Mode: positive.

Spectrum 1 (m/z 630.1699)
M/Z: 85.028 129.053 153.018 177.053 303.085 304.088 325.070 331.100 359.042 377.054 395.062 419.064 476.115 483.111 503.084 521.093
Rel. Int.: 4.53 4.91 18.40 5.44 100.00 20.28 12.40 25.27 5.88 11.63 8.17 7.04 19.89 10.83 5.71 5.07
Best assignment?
Formula candidates: C26H32NO17+, score 0.17. Eluted at 4.0 min.

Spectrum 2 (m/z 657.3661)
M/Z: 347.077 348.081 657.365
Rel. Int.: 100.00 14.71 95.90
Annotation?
The ion is C28H58NaO15+. This ion alone may not settle the call. Eluted at 4.0 min.

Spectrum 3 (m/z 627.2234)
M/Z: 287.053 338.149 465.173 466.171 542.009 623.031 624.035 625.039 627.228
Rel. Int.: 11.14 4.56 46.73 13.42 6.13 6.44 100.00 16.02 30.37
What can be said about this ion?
The ion is C27H40NaO15+. This ion alone may not settle the call. Much of the strong signal is not assigned to this ion. Eluted at 3.2 min.

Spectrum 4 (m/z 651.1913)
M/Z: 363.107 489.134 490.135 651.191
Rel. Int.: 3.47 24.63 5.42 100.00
annotation: [C18H19O8+] [C22H26NaO11+] - [C28H36NaO16+ (precursor)]
Best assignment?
Ion formula probably C28H36NaO16+. This ion alone may not settle the call. Confidence 0.86. Eluted at 3.5 min.

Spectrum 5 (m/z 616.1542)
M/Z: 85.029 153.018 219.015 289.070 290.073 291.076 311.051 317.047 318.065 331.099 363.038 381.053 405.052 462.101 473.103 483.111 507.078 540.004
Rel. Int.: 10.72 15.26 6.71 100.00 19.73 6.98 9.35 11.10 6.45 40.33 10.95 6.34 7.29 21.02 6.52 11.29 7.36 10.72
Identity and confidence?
By mass alone: 85.029 C4H5O2+. Formula candidates: C25H30NO17+, score 0.14. Eluted at 3.7 min.

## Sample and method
Source given for the study: food metagenome
Instrument: maXis
Sample: material: beverage; extract: ethanol-water (9:1); method: C18 reverse phase UHPLC, ESI positive, Bruker maXis impact HD; food category: beverage_nonalcoholic; setting: liquid
Dataset: GFOP - Food - Beverage - Data set 1
